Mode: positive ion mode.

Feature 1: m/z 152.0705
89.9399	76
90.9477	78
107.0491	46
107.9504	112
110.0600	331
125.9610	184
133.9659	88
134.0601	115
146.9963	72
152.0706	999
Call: The ion is C8H10NO2+. Possibly formed in the source. tR 166 s.

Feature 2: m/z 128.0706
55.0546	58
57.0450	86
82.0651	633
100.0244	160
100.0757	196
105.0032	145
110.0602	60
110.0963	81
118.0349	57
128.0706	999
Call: Ion formula probably C6H10NO2+. tR 173 s.
Peak assignments: 55.0546: C4H7+ loss of C2H3NO2 | 82.0651: C5H8N+ loss of CH2O2 | 100.0757: C5H10NO+ loss of CO | 110.0602: C6H8NO+ loss of H2O | 128.0706: precursor

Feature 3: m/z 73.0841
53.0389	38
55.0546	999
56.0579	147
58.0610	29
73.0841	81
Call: The ion is C4H10N+. The selected precursor is its M+1 isotope peak. tR 172 s.

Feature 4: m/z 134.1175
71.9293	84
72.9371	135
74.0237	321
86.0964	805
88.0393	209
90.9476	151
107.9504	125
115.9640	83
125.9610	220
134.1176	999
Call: Likely formula C6H15NO2 ([M+H]+, ion C6H16NO2+). tR 165 s.

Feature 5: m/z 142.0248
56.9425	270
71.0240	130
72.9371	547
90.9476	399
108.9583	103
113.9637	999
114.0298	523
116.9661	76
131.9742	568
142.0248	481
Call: Reads as inorganic or metal-containing ion. tR 169 s.

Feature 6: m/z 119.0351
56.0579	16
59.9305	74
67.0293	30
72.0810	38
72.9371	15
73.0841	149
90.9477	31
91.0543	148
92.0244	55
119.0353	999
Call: The ion is C5H3N4+. This ion alone may not settle the call. tR 184 s.

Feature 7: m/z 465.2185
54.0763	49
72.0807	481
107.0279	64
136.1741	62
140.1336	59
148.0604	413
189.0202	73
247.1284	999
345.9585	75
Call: Ion formula probably C18H33N4O10+. tR 171 s.
Peak assignments: 72.0807: C4H10N+ | 148.0604: C5H10NO4+ | 247.1284: C10H19N2O5+

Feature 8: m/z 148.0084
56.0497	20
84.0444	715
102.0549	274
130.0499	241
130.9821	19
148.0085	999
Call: No formula scored well. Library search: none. tR 171 s.

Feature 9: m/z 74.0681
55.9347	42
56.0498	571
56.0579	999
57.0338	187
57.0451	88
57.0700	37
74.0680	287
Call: The ion is C4H9O+. The selected precursor is its M+1 isotope peak. tR 170 s.

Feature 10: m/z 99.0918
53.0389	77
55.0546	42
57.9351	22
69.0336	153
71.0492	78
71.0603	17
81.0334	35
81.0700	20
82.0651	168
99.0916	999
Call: Likely formula C5H10N2 ([M+H]+, ion C5H11N2+). tR 173 s.

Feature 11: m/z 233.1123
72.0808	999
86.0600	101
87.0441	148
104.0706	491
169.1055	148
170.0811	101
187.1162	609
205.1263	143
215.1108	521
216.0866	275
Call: [M+H]+ of C9H16N2O5; a weak lead is H-val-asp-oh, CC(C)C(N)C(=O)NC(CC(=O)O)C(=O)O or something close to it. Likely class: Carboxylic acids and derivatives. A better scan would help confirm this. tR 165 s.
Peak assignments: 72.0808: C4H10N+ | 86.0600: C4H8NO+ | 87.0441: C4H7O2+ | 104.0706: C4H10NO2+ | 170.0811: C8H12NO3+ loss of CH5NO2 | 216.0866: C9H14NO5+ loss of NH3
Possible structures for C9H16N2O5 [M+H]+ (probability): 57% H-val-asp-oh, CC(C)C(N)C(=O)NC(CC(=O)O)C(=O)O | 43% other

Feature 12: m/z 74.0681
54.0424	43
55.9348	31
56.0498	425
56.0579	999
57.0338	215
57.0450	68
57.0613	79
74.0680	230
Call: The ion is C4H9O+. The selected precursor is its M+1 isotope peak. tR 180 s.

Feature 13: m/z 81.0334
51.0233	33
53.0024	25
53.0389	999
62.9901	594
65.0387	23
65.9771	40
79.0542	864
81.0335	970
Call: The ion is C5H5O+. tR 173 s.

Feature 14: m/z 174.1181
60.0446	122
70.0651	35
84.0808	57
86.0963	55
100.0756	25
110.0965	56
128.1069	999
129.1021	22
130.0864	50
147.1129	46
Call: No formula scored well. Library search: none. tR 176 s.

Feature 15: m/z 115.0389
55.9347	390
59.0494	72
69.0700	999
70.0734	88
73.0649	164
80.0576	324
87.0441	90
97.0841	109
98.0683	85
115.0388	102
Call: Likely formula C5H6O3 ([M+H]+, ion C5H7O3+). Much of the strong signal is not assigned to this ion. tR 181 s.

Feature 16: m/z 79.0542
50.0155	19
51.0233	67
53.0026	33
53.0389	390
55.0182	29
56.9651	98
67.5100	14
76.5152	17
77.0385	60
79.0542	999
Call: The ion is C6H7+. tR 177 s.
Peak assignments: 51.0233: C4H3+ loss of C2H4 | 53.0389: C4H5+ loss of C2H2 | 79.0542: precursor
Possible structures for C6H8O [M+H-H2O]+ (probability): 7% 2-cyclohexen-1-one, O=C1C=CCCC1 | 3% 2,5-Dimethylfuran, Cc1ccc(C)o1 | 90% other

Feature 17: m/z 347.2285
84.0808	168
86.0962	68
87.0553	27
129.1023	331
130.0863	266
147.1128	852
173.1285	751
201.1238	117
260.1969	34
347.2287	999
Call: [M+H]+ of C15H30N4O5; a weak lead is isoleucylseryllysine, CCC(C)C(N)C(=O)NC(CO)C(=O)NC(CCCCN)C(=O)O or something close to it. Likely class: Polypeptides. tR 178 s.
Peak assignments: 84.0808: C5H10N+ | 86.0962: C5H12N+ | 129.1023: C6H13N2O+ | 130.0863: C6H12NO2+ | 147.1128: C6H15N2O2+ | 173.1285: C8H17N2O2+ | 201.1238: C9H17N2O3+ | 260.1969: C12H26N3O3+ loss of C3H5NO2 | 347.2287: precursor

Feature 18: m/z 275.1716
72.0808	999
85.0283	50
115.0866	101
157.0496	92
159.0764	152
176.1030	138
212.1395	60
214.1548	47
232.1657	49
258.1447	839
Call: [M+H]+ of C11H22N4O4; probably CC(C)C(NC(=O)C(N)CCCNC(N)=O)C(=O)O or a near isomer. Likely class: Carboxylic acids and derivatives. tR 168 s.
Peak assignments: 72.0808: C4H10N+ | 85.0283: C4H5O2+ | 115.0866: C5H11N2O+ | 157.0496: C7H9O4+ | 159.0764: C6H11N2O3+ | 176.1030: C6H14N3O3+ loss of C5H9NO | 212.1395: C10H18N3O2+ loss of CH5NO2 | 214.1548: C10H20N3O2+ loss of CH3NO2 | 232.1657: C10H22N3O3+ loss of HNCO | 258.1447: C11H20N3O4+ loss of NH3
Possible structures for C11H22N4O4 [M+H]+ (probability): 71% CC(C)C(NC(=O)C(N)CCCNC(N)=O)C(=O)O | 29% other

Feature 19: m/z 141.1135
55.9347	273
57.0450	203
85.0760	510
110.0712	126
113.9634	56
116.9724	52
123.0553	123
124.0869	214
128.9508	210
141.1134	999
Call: Likely formula C6H12N4 ([M+H]+, ion C6H13N4+). tR 170 s.
Peak assignments: 57.0450: C2H5N2+ loss of C4H8N2 | 85.0760: C4H9N2+ loss of C2H4N2 | 110.0712: C5H8N3+ loss of CH5N | 124.0869: C6H10N3+ loss of NH3 | 141.1134: precursor

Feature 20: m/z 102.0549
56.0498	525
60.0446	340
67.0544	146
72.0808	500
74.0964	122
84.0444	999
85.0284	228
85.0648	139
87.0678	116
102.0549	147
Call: The ion is C4H8NO2+. A better scan would help confirm this. tR 169 s.
Peak assignments: 56.0498: C3H6N+ loss of CH2O2 | 60.0446: C2H6NO+ loss of C2H2O | 84.0444: C4H6NO+ loss of H2O | 85.0284: C4H5O2+ loss of NH3 | 102.0549: precursor
Possible structures (probability): 21% .gamma.-Amino-.beta.-hydroxybutyric acid, NCC(O)CC(=O)O as [M+H-H2O]+ | 13% 4-aminooxolan-2-one, NC1COC(=O)C1 as [M+H]+ | 5% beta-Homoserine, NC(CO)CC(=O)O as [M+H-H2O]+ | 61% other

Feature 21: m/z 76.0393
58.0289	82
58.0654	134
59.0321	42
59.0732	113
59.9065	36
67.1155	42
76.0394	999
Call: Likely formula C2H5NO2 ([M+H]+, ion C2H6NO2+). tR 169 s.

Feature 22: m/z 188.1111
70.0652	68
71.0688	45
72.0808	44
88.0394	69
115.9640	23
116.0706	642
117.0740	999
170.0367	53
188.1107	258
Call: The ion is C8H15N2O3+. The selected precursor is its M+1 isotope peak. tR 172 s.

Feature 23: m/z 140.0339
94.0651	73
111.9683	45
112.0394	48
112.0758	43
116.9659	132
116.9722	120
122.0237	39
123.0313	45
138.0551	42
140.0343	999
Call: Likely formula C6H5NO3 ([M+H]+, ion C6H6NO3+). tR 181 s.

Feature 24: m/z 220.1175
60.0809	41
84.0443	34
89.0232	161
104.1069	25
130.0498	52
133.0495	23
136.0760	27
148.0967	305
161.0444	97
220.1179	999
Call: Likely formula C9H18NO5 ([M]+, ion C9H18NO5+). tR 181 s.
Peak assignments: 60.0809: C3H10N+ | 84.0443: C4H6NO+ | 89.0232: C3H5O3+ | 104.1069: C5H14NO+ | 130.0498: C5H8NO3+ loss of C4H10O2 | 133.0495: C5H9O4+ loss of C4H9NO | 136.0760: C8H10NO+ loss of CH8O4 | 148.0967: C6H14NO3+ loss of C3H4O2 | 161.0444: C6H9O5+ loss of C3H9N | 220.1179: precursor
Possible structures for C9H18NO5 [M]+ (probability): 18% CC(OC(=O)OCC[N+](C)(C)C)C(=O)O (in silico) | 82% other

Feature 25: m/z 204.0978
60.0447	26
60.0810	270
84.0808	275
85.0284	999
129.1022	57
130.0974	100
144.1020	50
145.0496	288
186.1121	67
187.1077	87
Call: Ion formula probably C7H14N3O4+. This ion alone may not settle the call. tR 167 s.
Peak assignments: 60.0810: C3H10N+ | 84.0808: C5H10N+ | 85.0284: C4H5O2+ | 129.1022: C6H13N2O+ loss of CHNO3 | 130.0974: C5H12N3O+ loss of C2H2O3 | 145.0496: C6H9O4+ loss of CH5N3

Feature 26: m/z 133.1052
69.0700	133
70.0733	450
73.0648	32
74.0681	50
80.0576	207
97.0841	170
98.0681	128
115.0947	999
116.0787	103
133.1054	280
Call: The ion is C6H14NO2+. The selected precursor is its M+1 isotope peak. tR 179 s.

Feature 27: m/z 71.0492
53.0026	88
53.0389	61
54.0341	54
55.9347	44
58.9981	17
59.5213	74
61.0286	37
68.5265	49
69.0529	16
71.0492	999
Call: Ion formula probably C4H7O+. A better scan would help confirm this. tR 166 s.

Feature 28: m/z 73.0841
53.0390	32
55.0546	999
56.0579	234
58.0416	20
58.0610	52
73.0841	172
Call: The ion is C4H10N+. The selected precursor is its M+1 isotope peak. tR 180 s.

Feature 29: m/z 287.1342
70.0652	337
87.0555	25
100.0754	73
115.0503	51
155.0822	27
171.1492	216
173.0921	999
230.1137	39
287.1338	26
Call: [M+H]+ of C11H18N4O5; probably NCC(=O)NCC(=O)N1CCCC1C(=O)NCC(=O)O or a near isomer. Likely class: Polypeptides. tR 178 s.
Peak assignments: 70.0652: C4H8N+ | 100.0754: C5H10NO+ | 115.0503: C4H7N2O2+ | 171.1492: C9H19N2O+ | 173.0921: C7H13N2O3+ | 287.1338: precursor
Possible structures for C11H18N4O5 [M+H]+ (probability): 74% NCC(=O)NCC(=O)N1CCCC1C(=O)NCC(=O)O | 26% other

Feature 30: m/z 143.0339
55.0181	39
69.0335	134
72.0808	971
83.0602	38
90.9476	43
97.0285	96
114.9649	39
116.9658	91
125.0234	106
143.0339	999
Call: Likely formula C6H6O4 ([M+H]+, ion C6H7O4+). tR 173 s.

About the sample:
Organism: Homo sapiens
Run details: method: LC-MS/MS positive, data-dependent MS2 setting IE1; material: vaginal fluid
Project: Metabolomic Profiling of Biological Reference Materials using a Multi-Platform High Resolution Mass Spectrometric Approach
Tags: Metabolomics, Biofluid
Accession: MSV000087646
